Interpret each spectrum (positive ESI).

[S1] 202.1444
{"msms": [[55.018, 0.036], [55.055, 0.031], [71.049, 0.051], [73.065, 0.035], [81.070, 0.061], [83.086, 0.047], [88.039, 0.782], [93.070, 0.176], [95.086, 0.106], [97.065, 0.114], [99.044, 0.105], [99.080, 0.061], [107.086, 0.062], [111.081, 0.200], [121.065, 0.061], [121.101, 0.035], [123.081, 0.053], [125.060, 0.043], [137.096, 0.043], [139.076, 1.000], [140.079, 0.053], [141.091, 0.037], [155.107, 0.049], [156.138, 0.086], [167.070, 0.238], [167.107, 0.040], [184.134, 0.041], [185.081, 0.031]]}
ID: Ion formula probably C10H20NO3+. Estimated probability 0.81. Observed at 2.0 min.
Fragment ions: 71.049 C4H7O+ loss of C6H13NO2; 81.070 C6H9+ loss of C4H11NO3; 83.086 C6H11+ loss of C4H9NO3; 88.039 C3H6NO2+ loss of C7H14O; 93.070 C7H9+ loss of C3H11NO3; 95.086 C7H11+ loss of C3H9NO3; 97.065 C6H9O+ loss of C4H11NO2; 99.044 C5H7O2+ loss of C5H13NO; 99.080 C6H11O+ loss of C4H9NO2; 107.086 C8H11+ loss of C2H9NO3; 111.081 C7H11O+ loss of C3H9NO2; 121.065 C8H9O+ loss of C2H11NO2; 123.081 C8H11O+ loss of C2H9NO2; 125.060 C7H9O2+ loss of C3H11NO; 137.096 C9H13O+ loss of CH7NO2; 139.076 C8H11O2+ loss of C2H9NO; 155.107 C9H15O2+ loss of CH5NO; 156.138 C9H18NO+ loss of CH2O2; 184.134 C10H18NO2+ loss of H2O

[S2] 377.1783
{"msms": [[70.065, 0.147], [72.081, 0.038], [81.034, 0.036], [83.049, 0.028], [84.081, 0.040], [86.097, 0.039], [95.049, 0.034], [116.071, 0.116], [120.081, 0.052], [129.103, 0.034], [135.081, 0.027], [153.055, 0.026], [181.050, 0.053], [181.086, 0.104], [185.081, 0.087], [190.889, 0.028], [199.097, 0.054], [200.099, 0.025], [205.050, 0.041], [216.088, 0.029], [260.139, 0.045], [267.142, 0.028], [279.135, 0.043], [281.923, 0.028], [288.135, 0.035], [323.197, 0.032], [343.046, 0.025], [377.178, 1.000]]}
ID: By mass alone: 153.055 C8H9O3+, 135.081 C9H11O+, 129.103 C6H13N2O+, 120.081 C8H10N+, 116.071 C5H10NO2+, 95.049 C6H7O+, 86.097 C5H12N+, 84.081 C5H10N+, 83.049 C5H7O+, 81.034 C5H5O+, 72.081 C4H10N+, 70.065 C4H8N+. Often a marker: 120.081 (phenylalanine immonium), 86.097 (leucine or isoleucine immonium), 84.081 (lysine or pipecolate immonium); isomers are possible. No formula scored well. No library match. Observed at 2.0 min.

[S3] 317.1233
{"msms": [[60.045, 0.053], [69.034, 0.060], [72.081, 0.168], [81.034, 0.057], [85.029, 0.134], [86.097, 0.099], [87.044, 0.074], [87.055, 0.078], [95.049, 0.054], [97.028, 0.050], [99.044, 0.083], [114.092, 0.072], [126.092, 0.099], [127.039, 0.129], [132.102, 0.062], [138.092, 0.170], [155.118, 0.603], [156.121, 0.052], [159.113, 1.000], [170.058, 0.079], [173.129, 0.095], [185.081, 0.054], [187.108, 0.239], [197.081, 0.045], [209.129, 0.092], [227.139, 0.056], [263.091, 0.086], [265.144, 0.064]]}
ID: Ion formula probably C14H21O8+. This scan alone may not settle the call. Some main peaks are unassigned, so the spectrum may be mixed. Observed at 2.1 min.

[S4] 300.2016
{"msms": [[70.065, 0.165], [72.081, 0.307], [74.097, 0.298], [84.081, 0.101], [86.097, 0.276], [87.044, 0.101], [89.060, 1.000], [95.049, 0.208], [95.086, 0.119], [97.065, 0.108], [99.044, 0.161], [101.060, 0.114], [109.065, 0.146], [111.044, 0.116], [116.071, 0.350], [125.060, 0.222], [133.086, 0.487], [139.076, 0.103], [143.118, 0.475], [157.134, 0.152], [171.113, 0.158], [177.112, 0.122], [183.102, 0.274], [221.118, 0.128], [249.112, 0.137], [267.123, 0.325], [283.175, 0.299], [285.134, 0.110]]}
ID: Ion formula probably C12H30NO7+. Estimated probability 0.68. Observed at 2.1 min.
Structure candidates for C12H26O7 [M+NH4]+, most likely first: Hexaethylene glycol, OCCOCCOCCOCCOCCOCCO (30%); not listed (70%)
Fragment ions: 70.065 C4H8N+; 72.081 C4H10N+; 74.097 C4H12N+; 84.081 C5H10N+; 86.097 C5H12N+; 87.044 C4H7O2+; 89.060 C4H9O2+; 95.049 C6H7O+; 95.086 C7H11+; 97.065 C6H9O+; 99.044 C5H7O2+; 101.060 C5H9O2+ loss of C7H21NO5; 109.065 C7H9O+ loss of C5H21NO6; 111.044 C6H7O2+ loss of C6H23NO5; 116.071 C5H10NO2+ loss of C7H20O5; 125.060 C7H9O2+ loss of C5H21NO5; 133.086 C6H13O3+ loss of C6H17NO4; 139.076 C8H11O2+ loss of C4H19NO5; 183.102 C10H15O3+ loss of C2H15NO4; 283.175 C12H27O7+ loss of NH3

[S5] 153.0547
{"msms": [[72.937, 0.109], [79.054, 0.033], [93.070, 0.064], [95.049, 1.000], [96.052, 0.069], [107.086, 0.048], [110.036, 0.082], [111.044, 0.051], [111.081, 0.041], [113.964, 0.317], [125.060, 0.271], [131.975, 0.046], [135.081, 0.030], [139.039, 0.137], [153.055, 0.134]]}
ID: Likely formula C8H8O3 ([M+H]+, ion C8H9O3+). Estimated probability 0.83. Observed at 2.1 min.
Fragment ions: 95.049 C6H7O+ loss of C2H2O2; 111.044 C6H7O2+ loss of C2H2O; 125.060 C7H9O2+ loss of CO; 139.039 C7H7O3+ loss of CH2; 153.055 C8H9O3+ (precursor)

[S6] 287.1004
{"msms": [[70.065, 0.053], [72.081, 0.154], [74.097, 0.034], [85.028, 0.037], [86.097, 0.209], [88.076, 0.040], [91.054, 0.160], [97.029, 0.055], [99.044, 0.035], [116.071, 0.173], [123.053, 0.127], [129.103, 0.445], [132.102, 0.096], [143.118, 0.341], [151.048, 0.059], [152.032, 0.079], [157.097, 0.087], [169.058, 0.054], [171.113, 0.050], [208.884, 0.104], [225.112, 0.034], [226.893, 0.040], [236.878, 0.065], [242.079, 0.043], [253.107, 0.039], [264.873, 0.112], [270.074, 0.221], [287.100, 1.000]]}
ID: Tentatively Phenylacetylglutamine, NC(=O)CCC(NC(=O)Cc1ccccc1)C(=O)O (C13H16N2O4, [M+Na]+). Likely class: Carboxylic acids and derivatives. Estimated probability 0.63. Observed at 2.0 min.
Structure candidates for C13H16N2O4 [M+Na]+, most likely first: Phenylacetylglutamine, NC(=O)CCC(NC(=O)Cc1ccccc1)C(=O)O (63%); not listed (37%)
Fragment ions: 70.065 C4H8N+; 72.081 C4H10N+; 74.097 C4H12N+; 85.028 C4H5O2+; 86.097 C5H12N+; 88.076 C4H10NO+ loss of C9H6NNaO3; 91.054 C7H7+ loss of C6H9N2NaO4; 97.029 C5H5O2+ loss of C8H11N2NaO2; 99.044 C5H7O2+ loss of C8H9N2NaO2; 116.071 C5H10NO2+ loss of C8H6NNaO2; 123.053 C4H8N2NaO+ loss of C9H8O3; 129.103 C6H13N2O+ loss of C7H3NaO3; 151.048 C5H8N2NaO2+ loss of C8H8O2; 152.032 C5H7NNaO3+ loss of C8H9NO; 157.097 C7H13N2O2+ loss of C6H3NaO2; 169.058 C5H10N2NaO3+ loss of C8H6O; 242.079 C12H13NNaO3+ loss of CH3NO; 270.074 C13H13NNaO4+ loss of NH3; 287.100 C13H16N2NaO4+ (precursor)

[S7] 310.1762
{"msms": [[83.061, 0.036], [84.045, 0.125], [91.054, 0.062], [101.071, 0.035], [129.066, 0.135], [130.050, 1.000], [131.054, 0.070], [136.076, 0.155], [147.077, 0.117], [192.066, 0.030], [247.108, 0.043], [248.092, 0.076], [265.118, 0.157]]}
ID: Ion formula probably C15H24N3O4+. Estimated probability 0.89. Observed at 2.0 min.
Fragment ions: 84.045 C4H6NO+; 91.054 C7H7+; 129.066 C5H9N2O2+ loss of C10H15NO2; 130.050 C5H8NO3+ loss of C10H16N2O; 136.076 C8H10NO+ loss of C7H14N2O3; 147.077 C5H11N2O3+ loss of C10H13NO; 247.108 C13H15N2O3+ loss of C2H9NO; 265.118 C13H17N2O4+ loss of C2H7N

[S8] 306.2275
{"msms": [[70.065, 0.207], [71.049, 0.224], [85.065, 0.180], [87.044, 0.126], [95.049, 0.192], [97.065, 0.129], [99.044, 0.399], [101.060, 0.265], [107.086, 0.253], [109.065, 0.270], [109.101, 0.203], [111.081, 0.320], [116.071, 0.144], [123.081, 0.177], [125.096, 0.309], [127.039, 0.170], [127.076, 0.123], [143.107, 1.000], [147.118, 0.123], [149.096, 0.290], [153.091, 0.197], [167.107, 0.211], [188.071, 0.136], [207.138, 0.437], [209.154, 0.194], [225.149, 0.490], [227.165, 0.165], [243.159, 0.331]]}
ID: Ion formula probably C15H32NO5+. Estimated probability 0.78. Observed at 2.1 min.
Fragment ions: 71.049 C4H7O+; 85.065 C5H9O+; 87.044 C4H7O2+; 95.049 C6H7O+; 97.065 C6H9O+; 99.044 C5H7O2+; 101.060 C5H9O2+; 107.086 C8H11+ loss of C7H21NO5; 109.065 C7H9O+ loss of C8H23NO4; 109.101 C8H13+ loss of C7H19NO5; 111.081 C7H11O+ loss of C8H21NO4; 123.081 C8H11O+ loss of C7H21NO4; 125.096 C8H13O+ loss of C7H19NO4; 127.039 C6H7O3+ loss of C9H25NO2; 127.076 C7H11O2+ loss of C8H21NO3; 143.107 C8H15O2+ loss of C7H17NO3; 147.118 C11H15+ loss of C4H17NO5; 149.096 C10H13O+ loss of C5H19NO4; 153.091 C9H13O2+ loss of C6H19NO3; 167.107 C10H15O2+ loss of C5H17NO3; 207.138 C13H19O2+ loss of C2H13NO3; 209.154 C13H21O2+ loss of C2H11NO3; 225.149 C13H21O3+ loss of C2H11NO2; 227.165 C13H23O3+ loss of C2H9NO2; 243.159 C13H23O4+ loss of C2H9NO

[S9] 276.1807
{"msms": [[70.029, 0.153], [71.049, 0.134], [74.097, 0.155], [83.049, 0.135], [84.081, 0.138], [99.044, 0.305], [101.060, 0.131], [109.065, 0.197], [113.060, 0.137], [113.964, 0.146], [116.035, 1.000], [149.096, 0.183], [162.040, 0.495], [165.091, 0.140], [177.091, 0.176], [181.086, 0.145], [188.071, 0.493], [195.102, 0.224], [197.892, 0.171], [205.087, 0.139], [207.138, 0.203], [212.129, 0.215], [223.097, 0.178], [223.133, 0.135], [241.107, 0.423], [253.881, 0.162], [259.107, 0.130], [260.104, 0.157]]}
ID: Ion formula probably C13H26NO5+. Estimated probability 0.61. Observed at 1.9 min.
Fragment ions: 70.029 C3H4NO+; 71.049 C4H7O+; 74.097 C4H12N+; 83.049 C5H7O+ loss of C8H19NO4; 84.081 C5H10N+ loss of C8H16O5; 99.044 C5H7O2+ loss of C8H19NO3; 101.060 C5H9O2+ loss of C8H17NO3; 109.065 C7H9O+ loss of C6H17NO4; 113.060 C6H9O2+ loss of C7H17NO3; 116.035 C4H6NO3+ loss of C9H20O2; 149.096 C10H13O+ loss of C3H13NO4; 162.040 C5H8NO5+ loss of C8H18; 165.091 C10H13O2+ loss of C3H13NO3; 177.091 C11H13O2+ loss of C2H13NO3; 181.086 C10H13O3+ loss of C3H13NO2; 195.102 C11H15O3+ loss of C2H11NO2; 212.129 C11H18NO3+ loss of C2H8O2; 223.133 C13H19O3+ loss of 2 H2O + NH3

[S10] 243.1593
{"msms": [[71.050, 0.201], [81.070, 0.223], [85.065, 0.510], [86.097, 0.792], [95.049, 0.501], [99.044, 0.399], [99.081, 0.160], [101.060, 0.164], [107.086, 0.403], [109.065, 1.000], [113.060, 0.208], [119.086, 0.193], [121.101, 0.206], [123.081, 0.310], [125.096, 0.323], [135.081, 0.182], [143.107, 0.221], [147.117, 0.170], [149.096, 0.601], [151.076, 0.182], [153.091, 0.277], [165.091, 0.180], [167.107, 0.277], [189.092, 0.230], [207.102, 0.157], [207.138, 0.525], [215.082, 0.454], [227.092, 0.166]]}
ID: Neutral losses: 2 H2O to 207.138. By mass alone: 167.107 C10H15O2+, 143.107 C8H15O2+, 125.096 C8H13O+, 123.081 C8H11O+, 121.101 C9H13+, 113.060 C6H9O2+, 109.065 C7H9O+, 107.086 C8H11+, 101.060 C5H9O2+, 99.081 C6H11O+, 99.044 C5H7O2+, 95.049 C6H7O+, 86.097 C5H12N+, 85.065 C5H9O+, 81.070 C6H9+, 71.050 C4H7O+. Often a marker: 86.097 (leucine or isoleucine immonium); isomers are possible. No formula scored well. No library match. Observed at 2.0 min.

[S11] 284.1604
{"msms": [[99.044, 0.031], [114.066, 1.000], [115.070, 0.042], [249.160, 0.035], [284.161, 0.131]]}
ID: By mass alone: 114.066 C4H8N3O+. Candidate ion formulas, none certain: C13H22N3O4+ (score 0.50, explains 85%). The first would be C13H21N3O4 as [M+H]+. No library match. Observed at 2.1 min.

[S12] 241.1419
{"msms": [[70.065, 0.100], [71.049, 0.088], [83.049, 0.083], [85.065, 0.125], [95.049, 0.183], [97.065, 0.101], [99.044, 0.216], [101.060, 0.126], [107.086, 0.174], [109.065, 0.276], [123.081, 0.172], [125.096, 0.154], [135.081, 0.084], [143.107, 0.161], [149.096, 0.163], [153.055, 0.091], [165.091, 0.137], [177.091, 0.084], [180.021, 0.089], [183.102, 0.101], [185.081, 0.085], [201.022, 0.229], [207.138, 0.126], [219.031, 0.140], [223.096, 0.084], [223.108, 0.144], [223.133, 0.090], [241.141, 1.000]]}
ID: By mass alone: 153.055 C8H9O3+, 149.096 C10H13O+, 143.107 C8H15O2+, 135.081 C9H11O+, 125.096 C8H13O+, 123.081 C8H11O+, 109.065 C7H9O+, 107.086 C8H11+, 101.060 C5H9O2+, 99.044 C5H7O2+, 97.065 C6H9O+, 95.049 C6H7O+, 85.065 C5H9O+, 83.049 C5H7O+, 71.049 C4H7O+, 70.065 C4H8N+. Often a marker: 70.065 (proline immonium); isomers are possible. No formula scored well. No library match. Observed at 2.1 min.

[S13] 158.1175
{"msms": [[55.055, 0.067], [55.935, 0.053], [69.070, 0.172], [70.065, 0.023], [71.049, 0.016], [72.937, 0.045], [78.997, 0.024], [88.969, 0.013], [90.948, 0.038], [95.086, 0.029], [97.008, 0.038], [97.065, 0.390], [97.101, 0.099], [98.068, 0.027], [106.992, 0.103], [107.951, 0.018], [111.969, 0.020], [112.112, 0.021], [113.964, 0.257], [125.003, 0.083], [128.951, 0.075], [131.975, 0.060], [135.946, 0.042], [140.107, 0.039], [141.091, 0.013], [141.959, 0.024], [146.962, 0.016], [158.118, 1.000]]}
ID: Likely formula C8H15NO2 ([M+H]+, ion C8H16NO2+). Estimated probability 0.83. Observed at 2.1 min.
Fragment ions: 55.055 C4H7+ loss of C4H9NO2; 69.070 C5H9+ loss of C3H7NO2; 70.065 C4H8N+ loss of C4H8O2; 71.049 C4H7O+ loss of C4H9NO; 95.086 C7H11+ loss of CH5NO2; 97.065 C6H9O+ loss of C2H7NO; 97.101 C7H13+ loss of CH3NO2; 112.112 C7H14N+ loss of CH2O2; 140.107 C8H14NO+ loss of H2O; 158.118 C8H16NO2+ (precursor)

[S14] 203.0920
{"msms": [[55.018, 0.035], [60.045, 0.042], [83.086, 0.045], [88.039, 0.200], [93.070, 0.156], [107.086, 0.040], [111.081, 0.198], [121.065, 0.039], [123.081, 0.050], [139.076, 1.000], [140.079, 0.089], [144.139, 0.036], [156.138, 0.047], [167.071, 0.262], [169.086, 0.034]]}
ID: Likely formula C9H14O5 ([M+H]+, ion C9H15O5+). Estimated probability 0.86. Observed at 2.0 min.
Fragment ions: 83.086 C6H11+ loss of C3H4O5; 93.070 C7H9+ loss of C2H6O5; 107.086 C8H11+ loss of CH4O5; 111.081 C7H11O+ loss of C2H4O4; 123.081 C8H11O+ loss of CH4O4; 139.076 C8H11O2+ loss of CH2O2 + H2O; 167.071 C9H11O3+ loss of 2 H2O

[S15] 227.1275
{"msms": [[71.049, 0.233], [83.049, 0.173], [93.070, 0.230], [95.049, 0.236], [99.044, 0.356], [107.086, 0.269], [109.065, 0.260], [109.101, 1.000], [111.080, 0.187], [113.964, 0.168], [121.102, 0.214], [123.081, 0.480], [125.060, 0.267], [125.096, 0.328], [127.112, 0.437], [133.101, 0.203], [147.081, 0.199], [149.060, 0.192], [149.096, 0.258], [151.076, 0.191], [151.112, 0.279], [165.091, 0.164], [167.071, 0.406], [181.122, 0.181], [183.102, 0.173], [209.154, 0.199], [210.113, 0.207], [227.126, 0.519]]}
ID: Neutral losses: CH2O2 to 181.122. Candidate ion formulas, none certain: C12H19O4+ (score 0.83, explains 92%). Assuming C12H19O4+: peaks explained: 183.102 C10H15O3+, 181.122 C11H17O2+, 167.071 C9H11O3+, 165.091 C10H13O2+, 151.112 C10H15O+, 151.076 C9H11O2+, 149.096 C10H13O+, 149.060 C9H9O2+, 147.081 C10H11O+, 133.101 C10H13+, 127.112 C8H15O+, 125.096 C8H13O+, 125.060 C7H9O2+, 123.081 C8H11O+, 121.102 C9H13+, 111.080 C7H11O+, 109.101 C8H13+, 109.065 C7H9O+, 107.086 C8H11+, 99.044 C5H7O2+, 95.049 C6H7O+, 93.070 C7H9+, 83.049 C5H7O+, 71.049 C4H7O+. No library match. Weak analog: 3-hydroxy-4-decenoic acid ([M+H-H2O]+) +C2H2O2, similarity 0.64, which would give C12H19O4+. Observed at 2.0 min.

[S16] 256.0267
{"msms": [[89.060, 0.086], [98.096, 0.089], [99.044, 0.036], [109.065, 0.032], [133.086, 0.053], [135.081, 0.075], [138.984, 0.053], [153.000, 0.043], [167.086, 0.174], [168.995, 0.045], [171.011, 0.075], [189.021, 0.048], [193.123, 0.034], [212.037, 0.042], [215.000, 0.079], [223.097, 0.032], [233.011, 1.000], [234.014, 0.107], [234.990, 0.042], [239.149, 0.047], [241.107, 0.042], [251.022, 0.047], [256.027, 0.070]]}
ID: Reads as iron adduct ion (FeC9H14NO4+). This scan alone may not settle the call. Estimated probability 0.82. Observed at 2.0 min.

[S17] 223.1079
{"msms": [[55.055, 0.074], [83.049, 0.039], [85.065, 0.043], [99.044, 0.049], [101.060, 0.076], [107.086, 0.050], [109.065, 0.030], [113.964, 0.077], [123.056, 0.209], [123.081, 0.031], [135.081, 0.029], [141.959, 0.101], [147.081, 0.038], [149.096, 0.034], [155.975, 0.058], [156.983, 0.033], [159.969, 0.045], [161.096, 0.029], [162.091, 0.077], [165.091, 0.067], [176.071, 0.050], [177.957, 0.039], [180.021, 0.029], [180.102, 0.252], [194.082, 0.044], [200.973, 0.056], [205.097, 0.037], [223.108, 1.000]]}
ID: Likely formula C11H14N2O3 ([M+H]+, ion C11H15N2O3+). Estimated probability 0.82. Observed at 2.0 min.
Fragment ions: 55.055 C4H7+ loss of C7H8N2O3; 83.049 C5H7O+ loss of C6H8N2O2; 85.065 C5H9O+ loss of C6H6N2O2; 99.044 C5H7O2+ loss of C6H8N2O; 101.060 C5H9O2+ loss of C6H6N2O; 107.086 C8H11+ loss of C3H4N2O3; 109.065 C7H9O+ loss of C4H6N2O2; 123.056 C6H7N2O+ loss of C5H8O2; 123.081 C8H11O+ loss of C3H4N2O2; 135.081 C9H11O+ loss of C2H4N2O2; 147.081 C10H11O+ loss of CH4N2O2; 149.096 C10H13O+ loss of CH2N2O2; 162.091 C10H12NO+ loss of CH3NO2; 165.091 C10H13O2+ loss of CH2N2O; 176.071 C10H10NO2+ loss of CH5NO; 180.102 C10H14NO2+ loss of HNCO; 194.082 C10H12NO3+ loss of CH3N; 205.097 C11H13N2O2+ loss of H2O; 223.108 C11H15N2O3+ (precursor)

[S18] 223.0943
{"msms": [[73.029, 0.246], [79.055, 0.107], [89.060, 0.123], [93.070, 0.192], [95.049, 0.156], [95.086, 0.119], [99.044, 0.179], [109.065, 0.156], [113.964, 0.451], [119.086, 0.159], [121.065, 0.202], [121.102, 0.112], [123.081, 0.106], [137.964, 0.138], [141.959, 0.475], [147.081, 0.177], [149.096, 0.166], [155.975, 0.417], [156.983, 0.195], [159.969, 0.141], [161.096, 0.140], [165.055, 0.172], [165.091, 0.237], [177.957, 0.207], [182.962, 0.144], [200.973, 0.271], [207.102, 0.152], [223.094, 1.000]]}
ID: Ion formula probably C10H16NaO4+. Observed at 1.9 min.

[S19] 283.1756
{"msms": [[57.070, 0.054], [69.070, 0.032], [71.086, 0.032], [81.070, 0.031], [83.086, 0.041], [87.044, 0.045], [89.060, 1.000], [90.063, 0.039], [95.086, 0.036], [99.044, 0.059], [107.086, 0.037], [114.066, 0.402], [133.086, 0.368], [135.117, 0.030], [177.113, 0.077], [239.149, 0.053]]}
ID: [M+H]+ of C12H26O7, probably Hexaethylene glycol, OCCOCCOCCOCCOCCOCCO. Estimated probability 0.79. Observed at 1.9 min.
Structure candidates for C12H26O7 [M+H]+, most likely first: Hexaethylene glycol, OCCOCCOCCOCCOCCOCCO (79%); not listed (21%)
Fragment ions: 57.070 C4H9+; 83.086 C6H11+; 87.044 C4H7O2+ loss of C8H20O5; 89.060 C4H9O2+ loss of C8H18O5; 99.044 C5H7O2+ loss of C7H20O5; 133.086 C6H13O3+ loss of C6H14O4; 177.113 C8H17O4+ loss of C4H10O3; 239.149 C10H23O6+ loss of C2H4O

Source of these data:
Sample origin: Homo sapiens
Acquired on: Q Exactive
Study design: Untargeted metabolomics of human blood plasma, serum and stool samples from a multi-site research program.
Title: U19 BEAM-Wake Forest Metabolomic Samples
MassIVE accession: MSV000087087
